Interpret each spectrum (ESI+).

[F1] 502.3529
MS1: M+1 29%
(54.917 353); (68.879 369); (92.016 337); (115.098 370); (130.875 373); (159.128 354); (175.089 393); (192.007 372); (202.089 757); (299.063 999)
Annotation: Likely siloxane background ion. A better scan would help confirm this. tR 22.1 min. CE 23.

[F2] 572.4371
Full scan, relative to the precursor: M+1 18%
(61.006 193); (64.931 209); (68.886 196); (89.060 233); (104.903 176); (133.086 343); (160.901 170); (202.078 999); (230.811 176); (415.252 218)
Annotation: Tentative composition C28H62NO10+. A better scan would help confirm this. tR 22.2 min. CE 23.

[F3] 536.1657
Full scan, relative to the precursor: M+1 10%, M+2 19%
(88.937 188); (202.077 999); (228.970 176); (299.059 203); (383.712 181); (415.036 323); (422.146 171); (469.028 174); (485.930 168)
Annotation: Likely siloxane background ion. A better scan would help confirm this. tR 22.2 min. CE 23.

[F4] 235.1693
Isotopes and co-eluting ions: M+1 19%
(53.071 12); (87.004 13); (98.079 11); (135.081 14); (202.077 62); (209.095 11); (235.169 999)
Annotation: Tentative composition C15H23O2+. A better scan would help confirm this. tR 22.2 min. CE 23.

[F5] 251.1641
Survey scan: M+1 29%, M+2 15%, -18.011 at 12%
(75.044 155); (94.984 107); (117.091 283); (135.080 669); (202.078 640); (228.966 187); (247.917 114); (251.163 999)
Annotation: Tentative composition C15H23O3+. tR 22.2 min. CE 23.
Assigned peaks: 251.163: precursor; 135.080: C9H11O+ loss of C6H12O2; 117.091: C6H13O2+ loss of C9H10O; 75.044: C3H7O2+ loss of C12H16O

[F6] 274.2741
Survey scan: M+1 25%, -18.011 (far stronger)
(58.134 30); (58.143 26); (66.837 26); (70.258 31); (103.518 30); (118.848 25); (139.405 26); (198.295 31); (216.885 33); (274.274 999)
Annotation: Tentative composition C16H36NO2+. A better scan would help confirm this. tR 22.2 min. CE 23.

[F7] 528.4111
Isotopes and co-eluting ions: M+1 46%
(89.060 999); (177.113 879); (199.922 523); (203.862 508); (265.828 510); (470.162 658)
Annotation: Tentative composition C26H58NO9+. A better scan would help confirm this. Much of the strong signal is not assigned to this ion. tR 22.2 min. CE 23.

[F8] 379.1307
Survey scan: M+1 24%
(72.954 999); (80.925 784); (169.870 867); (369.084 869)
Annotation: Tentative composition C21H24KO4+. Another ion of the same compound would help confirm this. Much of the strong signal is not assigned to this ion. tR 22.3 min. CE 23.

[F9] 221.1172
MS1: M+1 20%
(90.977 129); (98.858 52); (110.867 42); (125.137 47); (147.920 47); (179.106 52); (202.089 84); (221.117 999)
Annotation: Tentative composition C13H17O3+. May be an in-source fragment. tR 22.3 min. CE 23.

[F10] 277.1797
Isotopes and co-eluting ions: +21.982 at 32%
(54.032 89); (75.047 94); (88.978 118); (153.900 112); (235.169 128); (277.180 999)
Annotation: Tentative composition C17H25O3+. tR 22.3 min. CE 23.

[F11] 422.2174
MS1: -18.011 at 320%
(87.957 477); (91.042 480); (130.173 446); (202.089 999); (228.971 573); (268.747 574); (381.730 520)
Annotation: Tentative composition C22H32NO7+. A better scan would help confirm this. Much of the strong signal is not assigned to this ion. tR 22.3 min. CE 23.

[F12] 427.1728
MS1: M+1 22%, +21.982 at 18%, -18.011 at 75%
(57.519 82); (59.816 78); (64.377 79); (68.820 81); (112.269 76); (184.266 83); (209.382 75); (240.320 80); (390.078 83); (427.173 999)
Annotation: Tentative composition C22H28NaO7+. Another ion of the same compound would help confirm this. tR 22.3 min. CE 23.

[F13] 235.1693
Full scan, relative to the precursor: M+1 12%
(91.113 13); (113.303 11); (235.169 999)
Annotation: Tentative composition C15H23O2+. A better scan would help confirm this. tR 22.4 min. CE 23.

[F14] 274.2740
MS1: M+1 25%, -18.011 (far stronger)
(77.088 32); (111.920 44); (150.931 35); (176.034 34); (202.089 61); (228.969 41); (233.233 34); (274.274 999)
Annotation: Tentative composition C16H36NO2+. tR 22.4 min. CE 23.

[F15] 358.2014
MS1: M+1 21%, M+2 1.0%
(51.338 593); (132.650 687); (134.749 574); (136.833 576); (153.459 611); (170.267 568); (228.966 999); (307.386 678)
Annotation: The ion is C21H28NO4+. A better scan would help confirm this. Much of the strong signal is not assigned to this ion. tR 22.4 min. CE 23.

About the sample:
Organism or sample type: Homo sapiens
Instrument: Thermo Orbitrap Exploris 240
Strain: HFF-hTERT fibroblasts
Material: cultured fibroblast cells
Treatment: HCMV infection (TB40/E-GFP)
Time: 72 hours post infection
Sample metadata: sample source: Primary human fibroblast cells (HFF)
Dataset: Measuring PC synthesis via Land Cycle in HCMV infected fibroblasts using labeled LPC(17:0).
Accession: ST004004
